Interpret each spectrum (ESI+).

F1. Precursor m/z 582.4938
* 57.071,0.28 [C4H9+]
* 59.050,0.11 [C3H7O+]
* 69.071,0.07 [C5H9+]
* 71.087,0.48 [C5H11+]
* 73.066,0.14 [C4H9O+]
* 83.087,0.09 [C6H11+]
* 85.102,0.33 [C6H13+]
* 87.045,0.15 [C4H7O2+]
* 89.061,1.00
* 90.092,0.19
* 97.102,0.07 [C7H13+]
* 100.113,0.33
* 101.060,0.04
* 105.071,0.13 [C8H9+]
* 117.092,0.07 [C6H13O2+]
* 121.065,0.07 [C8H9O+]
* 131.107,0.06 [C7H15O2+]
* 133.086,0.14
* 135.081,0.08 [C9H11O+]
* 170.079,0.40
* 177.113,0.07
* 186.222,0.37 [C12H28N+]
* 211.113,0.04
* 213.128,0.09 [C15H17O+]
* 239.107,0.06
* 317.226,0.04
* 318.149,0.06
* 335.238,0.26
* 336.240,0.07
* 353.247,0.40
* 354.251,0.11
* 439.284,0.17
* 440.288,0.07
* 457.295,0.28
* 458.299,0.08
* 529.350,0.08
Call: Best ion formula, uncertain: C31H68NO8+. Likely class: Organooxygen compounds. (p = 0.83). RT = 858 s

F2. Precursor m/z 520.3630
* 71.087,0.05 [C5H11+]
* 76.040,0.32 [C2H6NO2+]
* 86.061,0.05 [C4H8NO+]
* 87.045,0.05 [C4H7O2+]
* 89.061,0.25
* 100.113,0.05 [C6H14N+]
* 105.070,0.13 [C8H9+]
* 121.102,0.05 [C9H13+]
* 131.071,0.10 [C6H11O3+]
* 132.102,0.17 [C6H14NO2+]
* 133.086,0.13
* 135.082,0.05 [C9H11O+]
* 158.082,0.10 [C7H12NO3+]
* 159.117,0.05 [C12H15+]
* 213.164,0.11 [C16H21+]
* 227.143,0.05 [C16H19O+]
* 227.181,0.06 [C17H23+]
* 229.160,0.06 [C16H21O+]
* 285.222,0.05 [C20H29O+]
* 319.243,0.21
* 320.247,0.06
* 335.237,0.05
* 337.253,1.00
* 338.256,0.28
* 355.263,0.66 [C24H35O2+]
* 356.266,0.18
* 366.280,0.07
* 384.290,0.06 [C25H38NO2+]
* 412.285,0.78 [C23H40O6+•]
* 413.287,0.24
* 414.297,0.09
* 430.295,0.70 [C26H40NO4+]
* 431.298,0.23
* 468.348,0.15
* 486.358,0.33
* 487.361,0.08
Call: Best ion formula, uncertain: C30H50NO6+. (p = 0.65). RT = 854 s

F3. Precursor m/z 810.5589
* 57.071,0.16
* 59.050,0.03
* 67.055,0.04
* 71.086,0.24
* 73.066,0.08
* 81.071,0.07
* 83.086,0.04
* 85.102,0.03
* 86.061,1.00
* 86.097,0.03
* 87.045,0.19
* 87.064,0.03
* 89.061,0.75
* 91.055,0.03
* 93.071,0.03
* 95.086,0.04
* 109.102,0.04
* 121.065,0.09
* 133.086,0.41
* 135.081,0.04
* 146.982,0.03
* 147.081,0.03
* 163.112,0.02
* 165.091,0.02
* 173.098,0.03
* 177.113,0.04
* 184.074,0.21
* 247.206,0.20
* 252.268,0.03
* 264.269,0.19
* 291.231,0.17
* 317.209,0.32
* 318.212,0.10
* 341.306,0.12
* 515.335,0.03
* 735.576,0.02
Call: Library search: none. Formula: undetermined. By mass alone: 133.086 C6H13O3+, 121.065 C8H9O+, 89.061 C4H9O2+, 87.045 C4H7O2+, 86.061 C4H8NO+, 81.071 C6H9+, 73.066 C4H9O+, 71.086 C5H11+. RT = 862 s

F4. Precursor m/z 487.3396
* 57.071,0.04 [C4H9+]
* 71.087,0.04 [C5H11+]
* 73.030,0.03 [C3H5O2+]
* 83.086,0.02 [C6H11+]
* 87.045,0.02 [C4H7O2+]
* 89.061,0.13
* 90.092,0.03
* 95.086,0.01 [C7H11+]
* 100.113,0.08
* 101.061,0.02 [C5H9O2+]
* 105.071,0.02 [C8H9+]
* 109.102,0.02 [C8H13+]
* 115.076,0.16 [C6H11O2+]
* 117.055,0.03 [C5H9O3+]
* 121.065,0.04 [C8H9O+]
* 133.086,0.10
* 147.081,0.01 [C10H11O+]
* 154.050,0.04
* 165.091,0.04 [C10H13O2+]
* 173.133,0.02 [C13H17+]
* 177.113,0.02
* 185.133,0.03 [C14H17+]
* 213.128,0.07 [C15H17O+]
* 214.131,0.03
* 233.190,0.03 [C16H25O+]
* 241.122,0.03
* 277.159,0.01
* 277.217,0.04 [C18H29O2+]
* 293.212,0.01 [C18H29O3+]
* 320.164,0.01
* 337.254,0.02
* 359.208,0.01
* 397.272,0.02 [C24H38NaO3+]
* 398.277,0.02
* 485.324,0.06
* 487.339,1.00 [C28H48NaO5+ (precursor)]
Call: Tentatively CCC(O)COC(=O)CCC(C)C1CCC2C3CCC4CC(O)CCC4(C)C3CC(O)C12C or a related isomer (C28H48O5, [M+Na]+). Likely class: Steroids and steroid derivatives. Another ion of the same compound would help confirm this. (p = 0.65). RT = 857 s

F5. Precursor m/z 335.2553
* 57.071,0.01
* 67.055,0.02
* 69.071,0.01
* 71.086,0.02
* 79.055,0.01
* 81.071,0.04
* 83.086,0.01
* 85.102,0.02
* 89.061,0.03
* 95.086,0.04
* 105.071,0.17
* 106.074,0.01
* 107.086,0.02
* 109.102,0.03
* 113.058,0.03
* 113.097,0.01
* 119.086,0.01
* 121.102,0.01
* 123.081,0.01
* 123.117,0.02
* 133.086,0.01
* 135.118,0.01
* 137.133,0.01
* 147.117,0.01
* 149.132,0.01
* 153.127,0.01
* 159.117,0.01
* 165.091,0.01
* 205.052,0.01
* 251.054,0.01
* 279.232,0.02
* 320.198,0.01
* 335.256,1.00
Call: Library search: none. Ranked ion formulas (unconfirmed): C19H36NaO3+ (97% of fragment height). By mass alone: 123.117 C9H15+, 109.102 C8H13+, 107.086 C8H11+, 105.071 C8H9+, 95.086 C7H11+, 89.061 C4H9O2+, 85.102 C6H13+, 81.071 C6H9+, 71.086 C5H11+, 67.055 C5H7+, 57.071 C4H9+. RT = 852 s

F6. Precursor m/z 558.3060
* 57.035,0.20 [C3H5O+]
* 59.050,0.99 [C3H7O+]
* 73.029,0.22 [C3H5O2+]
* 73.066,0.57 [C4H9O+]
* 83.086,0.10 [C6H11+]
* 87.045,0.61 [C4H7O2+]
* 89.061,0.32
* 95.086,0.16 [C7H11+]
* 100.113,0.64 [C6H14N+]
* 101.060,0.56 [C5H9O2+]
* 105.071,0.32 [C8H9+]
* 109.102,0.09 [C8H13+]
* 115.076,0.40 [C6H11O2+]
* 117.092,0.19 [C6H13O2+]
* 124.040,0.29 [C6H6NO2+]
* 133.087,0.19
* 173.118,0.22 [C9H17O3+]
* 183.082,0.16 [C13H11O+]
* 185.133,0.18 [C14H17+]
* 196.097,0.39 [C10H14NO3+]
* 211.112,0.52 [C15H15O+]
* 213.128,0.41 [C15H17O+]
* 239.107,0.50 [C16H15O2+]
* 241.123,0.23 [C16H17O2+]
* 251.108,0.17 [C17H15O2+]
* 268.133,1.00 [C17H18NO2+]
* 269.137,0.20
* 296.130,0.21 [C18H18NO3+]
* 300.140,0.18 [C21H18NO+]
* 318.148,0.34 [C18H22O5+•]
* 336.160,0.25 [C21H22NO3+]
* 346.146,0.26
* 364.154,0.27 [C19H24O7+•]
* 408.218,0.20 [C25H30NO4+]
* 417.337,0.18
* 436.211,0.13 [C23H32O8+•]
Call: Best ion formula, uncertain: C31H44NO8+. (p = 0.61). RT = 862 s

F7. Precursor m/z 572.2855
* 86.061,0.16 [C4H8NO+]
* 89.061,0.08
* 90.092,0.14 [C4H12NO+]
* 100.113,0.18 [C6H14N+]
* 105.070,0.05 [C8H9+]
* 134.097,1.00 [C9H12N+]
* 135.100,0.41
* 170.045,0.11 [C7H8NO4+]
* 183.117,0.06 [C14H15+]
* 185.133,0.08 [C14H17+]
* 211.112,0.21 [C15H15O+]
* 213.128,0.20 [C15H17O+]
* 234.149,0.10 [C14H20NO2+]
* 235.153,0.08
* 239.107,0.17 [C16H15O2+]
* 241.122,0.08
* 262.144,0.09 [C15H20NO3+]
* 263.147,0.09
* 265.123,0.06 [C18H17O2+]
* 268.133,0.06 [C17H18NO2+]
* 275.143,0.07
* 306.149,0.07 [C20H20NO2+]
* 318.149,0.15 [C21H20NO2+]
* 319.130,0.09
* 325.253,0.17 [C23H33O+]
* 335.237,0.07 [C24H31O+]
* 336.160,0.21 [C21H22NO3+]
* 337.143,0.08
* 346.143,0.05
* 353.247,0.08
* 364.154,0.10
* 371.258,0.26 [C24H35O3+]
* 428.277,0.07
* 487.339,0.09
* 511.304,0.31
* 512.311,0.09
Call: Best ion formula, uncertain: C31H42NO9+. This scan alone may not settle the call. (p = 0.76). RT = 859 s

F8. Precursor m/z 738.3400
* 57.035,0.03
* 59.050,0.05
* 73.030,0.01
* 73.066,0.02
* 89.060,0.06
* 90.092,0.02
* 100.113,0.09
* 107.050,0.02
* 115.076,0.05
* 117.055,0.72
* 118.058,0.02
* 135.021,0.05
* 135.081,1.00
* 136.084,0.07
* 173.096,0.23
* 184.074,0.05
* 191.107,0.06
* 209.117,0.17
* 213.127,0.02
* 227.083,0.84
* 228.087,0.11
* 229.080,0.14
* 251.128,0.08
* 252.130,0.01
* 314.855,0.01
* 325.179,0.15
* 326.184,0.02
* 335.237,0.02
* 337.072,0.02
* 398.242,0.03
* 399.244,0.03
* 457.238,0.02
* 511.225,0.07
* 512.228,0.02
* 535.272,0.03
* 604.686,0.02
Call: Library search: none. Formula: undetermined. By mass alone: 135.081 C9H11O+, 117.055 C5H9O3+, 115.076 C6H11O2+, 100.113 C6H14N+, 89.060 C4H9O2+. RT = 855 s

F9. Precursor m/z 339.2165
* 57.071,0.04 [C4H9+]
* 60.045,0.02
* 67.055,0.01
* 69.071,0.04
* 71.087,0.13 [C5H11+]
* 81.071,0.05 [C6H9+]
* 83.086,0.08 [C6H11+]
* 89.060,0.04
* 95.086,0.05 [C7H11+]
* 97.102,0.01
* 100.113,0.03
* 101.061,0.02
* 105.071,0.14 [C8H9+]
* 109.102,0.05 [C8H13+]
* 115.076,0.01
* 119.086,0.09 [C9H11+]
* 121.066,0.06 [C8H9O+]
* 123.081,0.03
* 123.117,0.03
* 125.097,0.04 [C8H13O+]
* 133.102,0.03
* 135.118,0.01
* 139.076,0.01
* 149.133,0.01
* 151.076,0.08 [C9H11O2+]
* 165.091,0.01
* 169.086,1.00 [C9H13O3+]
* 170.090,0.10
* 223.133,0.42 [C13H19O3+]
* 224.136,0.07
* 239.164,0.13
* 240.166,0.01
* 256.263,0.01
* 269.138,0.05
* 321.259,0.05
* 339.217,0.90 [C19H31O5+ (precursor)]
Call: C19H31O5+; most likely C19H30O5 as [M+H]+. No structure assigned. (p = 0.88). RT = 860 s

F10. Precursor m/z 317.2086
* 60.045,0.02
* 67.055,0.06 [C5H7+]
* 69.071,0.06 [C5H9+]
* 71.087,0.05 [C5H11+]
* 81.071,0.11 [C6H9+]
* 83.086,0.03 [C6H11+]
* 87.045,0.07 [C4H7O2+]
* 93.071,0.03 [C7H9+]
* 95.086,0.13 [C7H11+]
* 97.102,0.07 [C7H13+]
* 101.060,0.07 [C5H9O2+]
* 102.092,0.09
* 105.071,0.11 [C8H9+]
* 107.086,0.02 [C8H11+]
* 109.102,0.11 [C8H13+]
* 111.044,0.07 [C6H7O2+]
* 115.075,0.03 [C6H11O2+]
* 119.086,0.04 [C9H11+]
* 121.065,0.03 [C8H9O+]
* 121.102,0.03 [C9H13+]
* 123.117,0.08 [C9H15+]
* 133.103,0.02 [C10H13+]
* 135.117,0.03 [C10H15+]
* 147.116,0.02
* 163.112,0.02 [C11H15O+]
* 165.091,0.03 [C10H13O2+]
* 201.128,0.03
* 217.123,0.02
* 219.175,0.04 [C15H23O+]
* 253.195,0.04
* 271.205,0.14 [C17H28NaO+]
* 272.210,0.03
* 299.165,0.18
* 299.199,0.03 [C18H28NaO2+]
* 300.168,0.03
* 317.209,1.00 [C18H30NaO3+ (precursor)]
Call: C18H30NaO3+; most likely C18H30O3 as [M+Na]+. No structure assigned. (p = 0.93). RT = 851 s

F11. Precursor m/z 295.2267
* 67.055,0.29 [C5H7+]
* 69.071,0.31 [C5H9+]
* 71.087,0.14 [C5H11+]
* 79.055,0.22 [C6H7+]
* 81.034,0.12 [C5H5O+]
* 81.071,0.34 [C6H9+]
* 83.050,0.10 [C5H7O+]
* 83.086,0.19 [C6H11+]
* 91.055,0.10 [C7H7+]
* 93.071,0.38 [C7H9+]
* 95.050,0.31 [C6H7O+]
* 95.086,0.24 [C7H11+]
* 97.102,0.13 [C7H13+]
* 105.071,0.30 [C8H9+]
* 107.086,0.36 [C8H11+]
* 109.102,0.22 [C8H13+]
* 119.086,0.14 [C9H11+]
* 121.102,0.17 [C9H13+]
* 123.117,0.12 [C9H15+]
* 125.097,0.17 [C8H13O+]
* 133.102,0.24 [C10H13+]
* 135.117,0.19 [C10H15+]
* 147.117,0.24 [C11H15+]
* 149.133,0.22 [C11H17+]
* 151.112,1.00 [C10H15O+]
* 152.115,0.12
* 161.133,0.30 [C12H17+]
* 163.148,0.10 [C12H19+]
* 175.148,0.10 [C13H19+]
* 179.143,0.12 [C12H19O+]
* 231.211,0.13 [C17H27+]
* 234.193,0.15
* 241.195,0.10 [C18H25+]
* 249.221,0.18 [C17H29O+]
* 277.216,0.85 [C18H29O2+]
* 278.220,0.20
Call: A weak lead: FA 18:3;O, C18H30O3, [M+H]+. (p = 0.56). RT = 860 s

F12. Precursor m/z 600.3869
* 71.087,0.01
* 87.045,0.04
* 89.060,0.03
* 100.113,0.04 [C6H14N+]
* 196.060,0.02
* 540.366,1.00 [C31H51NNaO5+]
* 541.369,0.38
* 542.373,0.05
* 600.387,0.56 [C33H55NNaO7+ (precursor)]
Call: Best ion formula, uncertain: C33H55NNaO7+. (p = 0.53). RT = 853 s

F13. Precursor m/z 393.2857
* 57.071,0.02
* 71.087,0.04
* 100.113,0.02
* 149.024,0.22 [C8H5O3+]
* 150.027,0.05
* 167.034,0.02
* 281.227,0.06
* 282.229,0.01
* 299.237,0.01
* 376.260,1.00 [C21H34N3O3+]
* 377.263,0.26
* 378.265,0.03
Call: Best ion formula, uncertain: C21H37N4O3+. (p = 0.64). RT = 857 s.
Ranked candidates for C21H33N3O3 [M+NH4]+: CC(C)(C)C(=O)Nc1cc(NC(=O)C(C)(C)C)cc(NC(=O)C(C)(C)C)c1 0.25; none of these 0.75

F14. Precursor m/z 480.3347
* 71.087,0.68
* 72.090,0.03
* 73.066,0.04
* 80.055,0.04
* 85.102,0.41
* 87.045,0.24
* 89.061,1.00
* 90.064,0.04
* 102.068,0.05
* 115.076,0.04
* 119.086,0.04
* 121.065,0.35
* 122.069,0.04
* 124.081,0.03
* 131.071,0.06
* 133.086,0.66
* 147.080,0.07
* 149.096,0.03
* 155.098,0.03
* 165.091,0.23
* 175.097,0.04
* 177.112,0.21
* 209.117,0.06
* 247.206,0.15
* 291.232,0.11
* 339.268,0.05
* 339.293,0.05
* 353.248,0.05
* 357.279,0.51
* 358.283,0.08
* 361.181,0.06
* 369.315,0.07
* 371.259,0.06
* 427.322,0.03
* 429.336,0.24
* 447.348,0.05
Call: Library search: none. Formula: undetermined. By mass alone: 133.086 C6H13O3+, 131.071 C6H11O3+, 121.065 C8H9O+, 89.061 C4H9O2+, 87.045 C4H7O2+, 85.102 C6H13+. RT = 862 s

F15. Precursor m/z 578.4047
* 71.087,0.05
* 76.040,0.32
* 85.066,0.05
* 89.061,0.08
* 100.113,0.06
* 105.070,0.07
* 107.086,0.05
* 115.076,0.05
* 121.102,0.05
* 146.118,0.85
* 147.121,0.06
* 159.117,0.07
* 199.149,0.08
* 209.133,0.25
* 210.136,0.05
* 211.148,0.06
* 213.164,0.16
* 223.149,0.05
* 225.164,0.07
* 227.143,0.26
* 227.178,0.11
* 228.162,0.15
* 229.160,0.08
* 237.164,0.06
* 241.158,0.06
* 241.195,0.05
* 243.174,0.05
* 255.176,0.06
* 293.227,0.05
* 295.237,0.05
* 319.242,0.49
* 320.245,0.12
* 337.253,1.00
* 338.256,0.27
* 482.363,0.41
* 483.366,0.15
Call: C33H56NO7+; most likely C33H55NO7 as [M+H]+. No structure assigned. RT = 853 s

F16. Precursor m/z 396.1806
* 57.071,0.07 [C4H9+]
* 69.071,0.13 [C5H9+]
* 71.087,0.09 [C5H11+]
* 81.071,0.09 [C6H9+]
* 83.086,0.09 [C6H11+]
* 89.061,0.17
* 95.086,0.07 [C7H11+]
* 97.065,0.07 [C6H9O+]
* 100.113,0.27 [C6H14N+]
* 105.070,0.11 [C8H9+]
* 109.102,0.08 [C8H13+]
* 115.076,0.13 [C6H11O2+]
* 117.055,0.11 [C5H9O3+]
* 133.086,0.07
* 135.117,0.06 [C10H15+]
* 165.055,0.17 [C9H9O3+]
* 170.044,0.10 [C7H8NO4+]
* 185.133,0.10 [C14H17+]
* 211.112,0.11 [C15H15O+]
* 213.128,0.11 [C15H17O+]
* 233.081,0.06
* 235.111,0.06
* 239.106,0.20
* 261.221,0.07
* 263.107,0.20 [C18H15O2+]
* 275.143,0.07
* 303.137,0.12
* 308.164,0.09 [C20H22NO2+]
* 318.149,0.19 [C21H20NO2+]
* 319.153,0.08
* 336.160,0.29 [C21H22NO3+]
* 346.144,0.09 [C22H20NO3+]
* 364.154,0.19
* 377.262,1.00
* 378.265,0.37
* 396.179,0.07 [C23H26NO5+ (precursor)]
Call: Best ion formula, uncertain: C23H26NO5+. (p = 0.61). RT = 852 s

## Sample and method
Organism or sample type: Fusarium fujikuroi
Mass spectrometer: Q Exactive
Sample metadata: treatment: conditioned medium of R. solanacearum ΔrmyA mutant (no ralsolamycin); material: culture extract; medium: low-nitrogen ICI medium (6 mM NH4NO3)
Study: Fusarium
Repository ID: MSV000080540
